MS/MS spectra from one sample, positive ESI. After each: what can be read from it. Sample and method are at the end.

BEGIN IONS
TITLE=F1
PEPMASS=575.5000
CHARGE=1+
79.0543 5 C6H7+
81.0700 54 C6H9+
83.0856 18 C6H11+
85.1011 17 C6H13+
93.0696 12 C7H9+
95.0855 56 C7H11+
97.1009 6 C7H13+
107.0854 12 C8H11+
109.1012 28 C8H13+
119.0854 5 C9H11+
123.1164 16 C9H15+
263.2372 5 C18H31O+
447.3430 5
575.5019 100 C37H67O4+ (precursor)
END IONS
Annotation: Best ion formula, uncertain: C37H67O4+. This scan alone may not settle the call. Eluted at 5.6 min.

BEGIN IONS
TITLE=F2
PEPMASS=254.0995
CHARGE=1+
86.0600 4 C4H8NO+
87.0441 61 C4H7O2+
172.0968 100 C8H14NO3+ (C2H3NaO2 lost)
186.1124 5 C9H16NO3+ (CHNaO2 lost)
194.0787 6 C8H13NNaO3+ (C2H4O2 lost)
254.0994 11 C10H17NNaO5+ (precursor)
END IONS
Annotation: Tentatively 2-[acetyl(2-acetyloxyethyl)amino]ethyl acetate, CC(=O)OCCN(CCOC(C)=O)C(C)=O (C10H17NO5, [M+Na]+). Class: Carboxylic acids and derivatives. Eluted at 5.6 min.
Candidates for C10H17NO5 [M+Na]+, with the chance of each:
- 2-[acetyl(2-acetyloxyethyl)amino]ethyl acetate, CC(=O)OCCN(CCOC(C)=O)C(C)=O 65%
- none of these 35%

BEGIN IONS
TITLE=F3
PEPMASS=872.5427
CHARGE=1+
81.0701 11 C6H9+
86.0965 64 C5H12N+
95.0853 11 C7H11+
109.1013 8 C8H13+
123.1174 6 C9H15+
146.9816 100 C2H5NaO4P+
184.0733 89
185.0758 10
419.8777 6
575.5052 6 C37H67O4+
599.5024 20
621.4844 77
745.4768 63
804.5529 87
END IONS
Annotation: Best ion formula, uncertain: C47H80NNaO10P+. Another ion of the same compound would help confirm this. Eluted at 5.6 min.

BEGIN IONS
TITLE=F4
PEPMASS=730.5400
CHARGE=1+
79.0545 3
81.0700 24 C6H9+
83.0856 4
85.1014 4
93.0700 5 C7H9+
95.0855 24 C7H11+
97.1011 4
109.1011 10 C8H13+
123.1167 4
135.1166 5 C10H15+
169.0259 5 C4H10O5P+
184.0731 20 C5H15NO4P+
575.4995 9
601.5186 100 C39H69O4+
END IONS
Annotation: C40H77NO8P+; most likely C40H76NO8P as [M+H]+. No structure assigned. Class: Glycerophospholipids. Eluted at 5.6 min.
Candidates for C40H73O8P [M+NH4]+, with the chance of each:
- CCC=CCC=CCC=CCCCCCCCC(=O)OC(COC(=O)CCCCCCCCCCCCCCCCC)COP(=O)(O)OC 19%
- none of these 81%

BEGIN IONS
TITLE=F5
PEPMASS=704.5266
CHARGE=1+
79.0545 4
81.0700 16 C6H9+
83.0857 6 C6H11+
85.1012 6 C6H13+
93.0699 5 C7H9+
95.0855 19 C7H11+
97.1013 3
109.1013 9 C8H13+
121.1012 3
123.1169 5 C9H15+
169.0259 7 C4H10O5P+
239.2371 3
283.1168 4
575.5035 100 C37H67O4+
END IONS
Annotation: Tentatively CCCCCC=CCC=CCCCCCCCC(=O)OC(COC(=O)CCCCCCCCCCCCCCC)COP(=O)(O)OC or a related isomer (C38H71O8P, [M+NH4]+). Class: Glycerophospholipids. Eluted at 5.6 min.
Candidates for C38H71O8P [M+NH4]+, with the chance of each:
- CCCCCC=CCC=CCCCCCCCC(=O)OC(COC(=O)CCCCCCCCCCCCCCC)COP(=O)(O)OC 55%
- CCCCCC=CCC=CCCCCCCCC(=O)OCC(COP(=O)(O)OC)OC(=O)CCCCCCCCCCCCCCC (in silico) 4%
- CCCCCC=CCCCCCCCC(=O)OCC(COP(=O)(O)OC)OC(=O)CCCCCCCC=CCCCCCCCCC 3%
- none of these 38%

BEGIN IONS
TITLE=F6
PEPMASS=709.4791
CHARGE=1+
81.0701 11 C6H9+
95.0856 7 C7H11+
109.1010 5 C8H13+
134.9818 85 CH5NaO4P+
180.8554 3
277.1553 5
305.1478 5 C12H27NaO5P+
383.1390 3
439.2010 4
453.2388 4
496.2679 12
575.5033 21
597.4859 100
709.4823 29 C38H71NaO8P+ (precursor)
END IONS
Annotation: C38H71NaO8P+; most likely C38H71O8P as [M+Na]+. No structure assigned. Class: Glycerophospholipids. Eluted at 5.7 min.
Candidates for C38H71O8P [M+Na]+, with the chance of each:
- CCCCCC=CCC=CCCCCCCCC(=O)OC(COC(=O)CCCCCCCCCCCCCCC)COP(=O)(O)OC 30%
- CCCCCC=CCC=CCCCCCCCC(=O)OCC(COP(=O)(O)OC)OC(=O)CCCCCCCCCCCCCCC (in silico) 5%
- CCCCCCC=CCC=CCCCCCCCC(=O)OC(COC(=O)CCCCCCCCCCCCCC)COP(=O)(O)OC 4%
- CCCCCC=CCC=CCCCCCCCCCC(=O)OC(COC(=O)CCCCCCCCCCCCC)COP(=O)(O)OC 3%
- none of these 58%

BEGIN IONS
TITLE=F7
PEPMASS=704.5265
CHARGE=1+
81.0700 21 C6H9+
83.0856 7 C6H11+
85.1012 6 C6H13+
93.0698 5 C7H9+
95.0855 23 C7H11+
97.1014 4
107.0854 4
109.1012 10 C8H13+
123.1166 6 C9H15+
137.1327 4
169.0259 7 C4H10O5P+
265.1073 4 C14H17O5+
283.1168 4
575.5036 100 C37H67O4+
END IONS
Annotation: Tentatively CCCCCC=CCC=CCCCCCCCC(=O)OC(COC(=O)CCCCCCCCCCCCCCC)COP(=O)(O)OC or a related isomer (C38H71O8P, [M+NH4]+). Class: Glycerophospholipids. Eluted at 5.7 min.
Candidates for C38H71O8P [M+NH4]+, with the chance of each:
- CCCCCC=CCC=CCCCCCCCC(=O)OC(COC(=O)CCCCCCCCCCCCCCC)COP(=O)(O)OC 55%
- CCCCCC=CCC=CCCCCCCCC(=O)OCC(COP(=O)(O)OC)OC(=O)CCCCCCCCCCCCCCC (in silico) 4%
- CCCCCC=CCCCCCCCC(=O)OCC(COP(=O)(O)OC)OC(=O)CCCCCCCC=CCCCCCCCCC 3%
- none of these 38%

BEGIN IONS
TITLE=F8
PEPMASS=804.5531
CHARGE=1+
81.0699 16 C6H9+
86.0964 44 C5H12N+
91.0539 3
93.0700 3
95.0853 9 C7H11+
107.0856 3
109.1010 3
121.1016 3
146.9817 100 C2H5NaO4P+
465.2356 2
599.5010 10
621.4863 56
745.4771 31 C41H71NaO8P+ (C3H9N lost)
804.5583 19 C44H80NNaO8P+ (precursor)
END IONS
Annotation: A weak lead: PC 36:4, C44H80NO8P, [M+Na]+. Eluted at 5.7 min.

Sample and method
Mass spectrometer: Q-Exactive
Study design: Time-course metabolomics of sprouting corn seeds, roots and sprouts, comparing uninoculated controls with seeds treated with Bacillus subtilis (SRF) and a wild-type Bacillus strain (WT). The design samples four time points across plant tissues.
Run type: blank
Dataset: Corn Time Laps II
